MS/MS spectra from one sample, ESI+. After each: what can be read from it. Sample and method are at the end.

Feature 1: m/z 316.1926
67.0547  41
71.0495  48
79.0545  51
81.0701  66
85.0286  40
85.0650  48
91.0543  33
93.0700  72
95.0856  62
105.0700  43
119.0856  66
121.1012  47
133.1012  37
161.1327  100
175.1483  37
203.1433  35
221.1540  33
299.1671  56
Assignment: Tentative composition C16H30NO3S+. Confidence 0.78. Eluted at 3.1 min.
Peaks:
67.0547 = C5H7+
71.0495 = C4H7O+
79.0545 = C6H7+
81.0701 = C6H9+
85.0286 = C4H5O2+
85.0650 = C5H9O+
91.0543 = C7H7+
93.0700 = C7H9+
95.0856 = C7H11+
105.0700 = C8H9+
119.0856 = C9H11+
121.1012 = C9H13+
133.1012 = C10H13+
161.1327 = C12H17+
175.1483 = C13H19+
203.1433 = C14H19O+
221.1540 = C14H21O2+
299.1671 = C16H27O3S+

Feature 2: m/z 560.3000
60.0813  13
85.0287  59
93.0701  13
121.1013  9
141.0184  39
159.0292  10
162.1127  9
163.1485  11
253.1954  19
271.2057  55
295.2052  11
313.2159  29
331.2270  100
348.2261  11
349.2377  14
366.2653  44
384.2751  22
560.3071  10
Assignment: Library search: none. Tentative formulas, best first: C27H47NO9P+, score 0.49; C34H42NO6+, score 0.28. Low-mass fragments fit 163.1485 C12H19+, 162.1127 C7H16NO3+, 121.1013 C9H13+, 93.0701 C7H9+, 85.0287 C4H5O2+, 60.0813 C3H10N+. Possible markers: 85.0287 (the acylcarnitine marker). Eluted at 3.1 min.

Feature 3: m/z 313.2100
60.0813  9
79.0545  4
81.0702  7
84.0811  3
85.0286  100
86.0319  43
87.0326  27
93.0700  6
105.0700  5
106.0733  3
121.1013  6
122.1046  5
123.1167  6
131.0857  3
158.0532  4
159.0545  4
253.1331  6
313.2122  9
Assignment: Tentative composition C16H29N2O4+. Confidence 0.70. Eluted at 3.1 min.
Peaks:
60.0813 = C3H10N+
81.0702 = C6H9+
85.0286 = C4H5O2+
93.0700 = C7H9+
105.0700 = C8H9+
121.1013 = C9H13+
123.1167 = C9H15+
313.2122 = C16H29N2O4+ (precursor)

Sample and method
Species: Homo sapiens
Acquired on: Q Exactive
Method: C18 positive ESI, Q Exactive
Clinical group: healthy
Material: urine
Extract: methanol
Study: Amerindians UrbanizationGradient
Keywords: feces, urine, skin, urban
